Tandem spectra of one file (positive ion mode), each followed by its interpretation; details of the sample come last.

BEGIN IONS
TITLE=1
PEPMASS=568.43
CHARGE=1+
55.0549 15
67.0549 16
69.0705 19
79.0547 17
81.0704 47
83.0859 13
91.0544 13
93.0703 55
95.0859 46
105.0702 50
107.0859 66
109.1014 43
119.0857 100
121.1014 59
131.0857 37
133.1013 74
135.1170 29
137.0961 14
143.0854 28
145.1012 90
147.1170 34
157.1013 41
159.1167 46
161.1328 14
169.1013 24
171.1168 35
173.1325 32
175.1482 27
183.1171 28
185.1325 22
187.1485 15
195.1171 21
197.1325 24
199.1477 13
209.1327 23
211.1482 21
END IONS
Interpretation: Fragments with one fitting formula: 159.1167 C12H15+, 119.0857 C9H11+, 109.1014 C8H13+, 107.0859 C8H11+, 105.0702 C8H9+, 95.0859 C7H11+, 93.0703 C7H9+, 81.0704 C6H9+. No confident formula. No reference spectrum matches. tR 8.5 min.

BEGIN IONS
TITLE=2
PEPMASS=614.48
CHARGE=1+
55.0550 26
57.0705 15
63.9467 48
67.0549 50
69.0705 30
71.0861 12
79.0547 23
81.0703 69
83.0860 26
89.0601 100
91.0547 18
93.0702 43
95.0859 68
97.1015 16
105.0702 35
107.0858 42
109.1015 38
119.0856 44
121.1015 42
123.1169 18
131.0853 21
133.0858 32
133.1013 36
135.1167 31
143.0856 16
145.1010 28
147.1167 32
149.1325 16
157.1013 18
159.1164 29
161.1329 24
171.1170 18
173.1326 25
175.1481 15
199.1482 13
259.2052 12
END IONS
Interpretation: Fragments with one fitting formula: 119.0856 C9H11+, 109.1015 C8H13+, 107.0858 C8H11+, 95.0859 C7H11+, 93.0702 C7H9+, 89.0601 C4H9O2+, 81.0703 C6H9+, 67.0549 C5H7+. Commonly read as 89.0601 (polyethylene glycol unit), though other structures fit. No confident formula. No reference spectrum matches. tR 8.6 min.

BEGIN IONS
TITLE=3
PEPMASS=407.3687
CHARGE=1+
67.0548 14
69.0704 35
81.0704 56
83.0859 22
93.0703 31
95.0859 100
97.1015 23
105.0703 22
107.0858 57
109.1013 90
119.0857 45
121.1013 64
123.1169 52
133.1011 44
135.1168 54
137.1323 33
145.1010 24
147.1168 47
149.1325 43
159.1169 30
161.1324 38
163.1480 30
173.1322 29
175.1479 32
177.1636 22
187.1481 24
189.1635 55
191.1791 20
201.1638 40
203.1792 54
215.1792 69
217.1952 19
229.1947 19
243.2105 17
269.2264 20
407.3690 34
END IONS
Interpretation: Fragments with one fitting formula: 161.1324 C12H17+, 149.1325 C11H17+, 123.1169 C9H15+, 119.0857 C9H11+, 109.1013 C8H13+, 107.0858 C8H11+, 95.0859 C7H11+, 81.0704 C6H9+. No confident formula. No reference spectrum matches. tR 8.5 min.

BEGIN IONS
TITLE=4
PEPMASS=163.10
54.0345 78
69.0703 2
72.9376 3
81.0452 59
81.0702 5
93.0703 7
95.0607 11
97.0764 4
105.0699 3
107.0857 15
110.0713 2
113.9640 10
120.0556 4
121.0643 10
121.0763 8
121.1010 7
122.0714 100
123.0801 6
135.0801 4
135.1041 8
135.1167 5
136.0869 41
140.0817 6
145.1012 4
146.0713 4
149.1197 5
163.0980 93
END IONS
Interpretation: Fragments with one fitting formula: 121.0763 C7H9N2+, 107.0857 C8H11+, 95.0607 C5H7N2+, 93.0703 C7H9+, 81.0452 C4H5N2+. No confident formula. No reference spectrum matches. tR 8.5 min.

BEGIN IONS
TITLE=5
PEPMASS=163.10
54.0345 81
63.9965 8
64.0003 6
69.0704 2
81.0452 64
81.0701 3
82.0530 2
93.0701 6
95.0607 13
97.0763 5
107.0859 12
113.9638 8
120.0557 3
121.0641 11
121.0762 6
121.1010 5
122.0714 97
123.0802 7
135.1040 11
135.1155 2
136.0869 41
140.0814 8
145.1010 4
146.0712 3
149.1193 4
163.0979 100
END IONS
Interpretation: Fragments with one fitting formula: 107.0859 C8H11+, 95.0607 C5H7N2+, 93.0701 C7H9+, 81.0452 C4H5N2+, 54.0345 C3H4N+. No confident formula. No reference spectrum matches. tR 8.6 min.

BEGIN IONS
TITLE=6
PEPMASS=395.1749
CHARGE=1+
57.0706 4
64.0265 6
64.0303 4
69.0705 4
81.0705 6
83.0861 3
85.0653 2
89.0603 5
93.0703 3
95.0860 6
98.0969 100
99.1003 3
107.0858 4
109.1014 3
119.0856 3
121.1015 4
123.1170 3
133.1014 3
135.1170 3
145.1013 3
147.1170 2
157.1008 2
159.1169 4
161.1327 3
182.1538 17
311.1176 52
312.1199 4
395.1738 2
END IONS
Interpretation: Fragments with one fitting formula: 98.0969 C6H12N+, 95.0860 C7H11+, 81.0705 C6H9+. No confident formula. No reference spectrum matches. tR 8.6 min.

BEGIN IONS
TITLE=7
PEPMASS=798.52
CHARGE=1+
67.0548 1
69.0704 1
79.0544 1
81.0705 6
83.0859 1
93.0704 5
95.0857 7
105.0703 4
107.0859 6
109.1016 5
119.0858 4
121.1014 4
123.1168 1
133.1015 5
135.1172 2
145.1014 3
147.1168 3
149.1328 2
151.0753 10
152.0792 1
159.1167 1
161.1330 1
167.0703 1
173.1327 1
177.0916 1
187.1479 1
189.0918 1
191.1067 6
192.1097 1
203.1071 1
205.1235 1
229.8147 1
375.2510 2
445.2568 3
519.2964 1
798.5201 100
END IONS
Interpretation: Fragments with one fitting formula: 149.1328 C11H17+, 119.0858 C9H11+, 109.1016 C8H13+, 107.0859 C8H11+, 105.0703 C8H9+, 95.0857 C7H11+, 93.0704 C7H9+, 81.0705 C6H9+. No confident formula. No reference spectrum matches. tR 8.6 min.

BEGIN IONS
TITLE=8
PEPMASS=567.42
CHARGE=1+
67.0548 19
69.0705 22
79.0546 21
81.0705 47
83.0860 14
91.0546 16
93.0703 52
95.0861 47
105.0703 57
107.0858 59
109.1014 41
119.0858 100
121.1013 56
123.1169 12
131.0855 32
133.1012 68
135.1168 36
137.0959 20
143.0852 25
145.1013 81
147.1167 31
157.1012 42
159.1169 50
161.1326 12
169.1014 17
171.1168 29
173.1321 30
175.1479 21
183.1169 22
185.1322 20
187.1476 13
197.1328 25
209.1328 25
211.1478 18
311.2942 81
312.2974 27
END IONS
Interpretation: Fragments with one fitting formula: 159.1169 C12H15+, 157.1012 C12H13+, 119.0858 C9H11+, 107.0858 C8H11+, 105.0703 C8H9+, 95.0861 C7H11+, 93.0703 C7H9+, 81.0705 C6H9+. No confident formula. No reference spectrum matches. tR 8.6 min.

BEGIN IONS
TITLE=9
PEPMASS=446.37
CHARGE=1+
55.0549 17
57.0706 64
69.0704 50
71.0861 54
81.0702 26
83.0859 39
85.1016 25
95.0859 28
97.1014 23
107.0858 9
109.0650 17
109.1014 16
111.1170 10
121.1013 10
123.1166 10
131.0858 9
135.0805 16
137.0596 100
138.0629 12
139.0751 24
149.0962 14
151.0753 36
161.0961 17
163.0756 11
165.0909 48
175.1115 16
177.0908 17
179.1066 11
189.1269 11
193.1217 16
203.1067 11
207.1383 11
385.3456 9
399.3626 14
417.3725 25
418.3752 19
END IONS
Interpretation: Tentative composition C29H49O3+. What was isolated is the M+1 isotope of that ion. (p = 0.71). tR 8.6 min.

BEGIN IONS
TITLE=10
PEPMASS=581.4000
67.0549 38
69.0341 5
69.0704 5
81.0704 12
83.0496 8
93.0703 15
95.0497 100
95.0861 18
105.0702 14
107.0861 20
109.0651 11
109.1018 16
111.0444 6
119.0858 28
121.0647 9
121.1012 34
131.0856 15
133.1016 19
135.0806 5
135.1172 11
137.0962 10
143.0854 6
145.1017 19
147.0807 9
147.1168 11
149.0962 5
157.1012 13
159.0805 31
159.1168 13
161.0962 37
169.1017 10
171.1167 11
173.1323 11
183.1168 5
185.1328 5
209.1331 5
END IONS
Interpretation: Fragments with one fitting formula: 131.0856 C10H11+, 119.0858 C9H11+, 109.1018 C8H13+, 107.0861 C8H11+, 95.0861 C7H11+, 95.0497 C6H7O+, 93.0703 C7H9+, 67.0549 C5H7+. No confident formula. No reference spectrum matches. tR 8.5 min.

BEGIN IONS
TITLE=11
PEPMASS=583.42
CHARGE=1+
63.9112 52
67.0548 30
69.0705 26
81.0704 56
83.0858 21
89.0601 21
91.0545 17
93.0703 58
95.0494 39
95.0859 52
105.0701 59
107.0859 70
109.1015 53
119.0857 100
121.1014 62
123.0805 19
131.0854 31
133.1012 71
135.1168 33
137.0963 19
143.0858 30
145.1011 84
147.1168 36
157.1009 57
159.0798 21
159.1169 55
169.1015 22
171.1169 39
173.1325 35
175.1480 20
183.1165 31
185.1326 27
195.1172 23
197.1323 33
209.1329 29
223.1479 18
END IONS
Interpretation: Fragments with one fitting formula: 159.1169 C12H15+, 157.1009 C12H13+, 119.0857 C9H11+, 109.1015 C8H13+, 107.0859 C8H11+, 105.0701 C8H9+, 93.0703 C7H9+, 81.0704 C6H9+. No confident formula. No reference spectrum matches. tR 8.5 min.

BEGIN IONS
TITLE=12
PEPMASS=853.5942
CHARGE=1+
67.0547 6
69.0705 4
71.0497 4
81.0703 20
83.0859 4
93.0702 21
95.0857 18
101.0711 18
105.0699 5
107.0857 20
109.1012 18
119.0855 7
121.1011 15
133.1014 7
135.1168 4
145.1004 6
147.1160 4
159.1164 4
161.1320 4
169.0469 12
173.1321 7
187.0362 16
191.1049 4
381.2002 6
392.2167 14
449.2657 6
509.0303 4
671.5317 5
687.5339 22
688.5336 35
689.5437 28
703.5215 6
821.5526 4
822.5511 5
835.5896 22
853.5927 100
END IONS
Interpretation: Fragments with one fitting formula: 173.1321 C13H17+, 119.0855 C9H11+, 109.1012 C8H13+, 107.0857 C8H11+, 101.0711 C4H9N2O+, 95.0857 C7H11+, 93.0702 C7H9+, 81.0703 C6H9+. No confident formula. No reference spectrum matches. tR 8.6 min.

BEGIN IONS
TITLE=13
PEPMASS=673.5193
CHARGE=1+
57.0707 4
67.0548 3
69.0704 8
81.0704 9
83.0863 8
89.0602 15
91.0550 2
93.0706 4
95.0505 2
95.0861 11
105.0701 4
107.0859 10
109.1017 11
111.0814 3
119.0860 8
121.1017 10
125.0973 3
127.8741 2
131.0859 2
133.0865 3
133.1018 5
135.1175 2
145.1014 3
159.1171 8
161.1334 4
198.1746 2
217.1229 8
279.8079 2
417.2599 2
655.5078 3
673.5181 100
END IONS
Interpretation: Fragments with one fitting formula: 159.1171 C12H15+, 119.0860 C9H11+, 109.1017 C8H13+, 107.0859 C8H11+, 95.0861 C7H11+, 89.0602 C4H9O2+, 83.0863 C6H11+, 81.0704 C6H9+. Commonly read as 89.0602 (polyethylene glycol unit), though other structures fit. No confident formula. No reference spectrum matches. tR 8.6 min.

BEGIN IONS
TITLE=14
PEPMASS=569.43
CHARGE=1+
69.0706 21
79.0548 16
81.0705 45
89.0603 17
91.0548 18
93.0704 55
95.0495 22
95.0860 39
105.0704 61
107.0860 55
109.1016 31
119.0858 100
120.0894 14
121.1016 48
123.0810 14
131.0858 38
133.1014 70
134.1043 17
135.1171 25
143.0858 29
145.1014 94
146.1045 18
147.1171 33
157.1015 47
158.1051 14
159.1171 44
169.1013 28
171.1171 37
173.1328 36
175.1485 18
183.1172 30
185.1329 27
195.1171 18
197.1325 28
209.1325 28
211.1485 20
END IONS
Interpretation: Fragments with one fitting formula: 159.1171 C12H15+, 157.1015 C12H13+, 119.0858 C9H11+, 107.0860 C8H11+, 105.0704 C8H9+, 95.0860 C7H11+, 93.0704 C7H9+, 81.0705 C6H9+. No confident formula. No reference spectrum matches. tR 8.5 min.

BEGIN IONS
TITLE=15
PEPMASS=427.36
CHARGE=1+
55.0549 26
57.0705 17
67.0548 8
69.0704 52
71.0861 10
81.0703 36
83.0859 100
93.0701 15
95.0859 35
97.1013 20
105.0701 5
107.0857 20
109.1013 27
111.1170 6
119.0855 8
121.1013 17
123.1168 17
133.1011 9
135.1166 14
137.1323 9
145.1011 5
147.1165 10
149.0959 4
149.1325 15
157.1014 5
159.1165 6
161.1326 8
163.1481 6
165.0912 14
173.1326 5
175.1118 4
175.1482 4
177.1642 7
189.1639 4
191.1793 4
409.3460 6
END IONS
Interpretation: Fragments with one fitting formula: 109.1013 C8H13+, 107.0857 C8H11+, 97.1013 C7H13+, 95.0859 C7H11+, 83.0859 C6H11+, 81.0703 C6H9+, 69.0704 C5H9+, 55.0549 C4H7+. No confident formula. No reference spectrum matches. tR 8.6 min.

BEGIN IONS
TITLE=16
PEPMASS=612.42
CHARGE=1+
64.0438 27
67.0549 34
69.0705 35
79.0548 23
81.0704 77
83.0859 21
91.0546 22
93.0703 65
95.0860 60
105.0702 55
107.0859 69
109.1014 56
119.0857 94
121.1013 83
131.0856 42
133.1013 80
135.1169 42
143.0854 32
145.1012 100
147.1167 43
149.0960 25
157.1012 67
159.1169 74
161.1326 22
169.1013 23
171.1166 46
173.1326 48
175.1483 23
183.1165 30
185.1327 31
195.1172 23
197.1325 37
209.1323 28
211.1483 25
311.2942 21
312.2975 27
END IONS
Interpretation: Fragments with one fitting formula: 159.1169 C12H15+, 157.1012 C12H13+, 119.0857 C9H11+, 109.1014 C8H13+, 107.0859 C8H11+, 95.0860 C7H11+, 93.0703 C7H9+, 81.0704 C6H9+. No confident formula. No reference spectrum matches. tR 8.5 min.

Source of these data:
Sample origin: Euphorbiaceae
Mass spectrometer: Q-Exactive Plus
Preparation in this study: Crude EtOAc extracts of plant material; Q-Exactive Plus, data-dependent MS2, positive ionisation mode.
Extract: ethyl acetate
Material: plant crude extract
Method: Q-Exactive Plus, ddMS2, positive mode
Setting: New Caledonia
Study: New Caledonian Euphorbiaceae part1
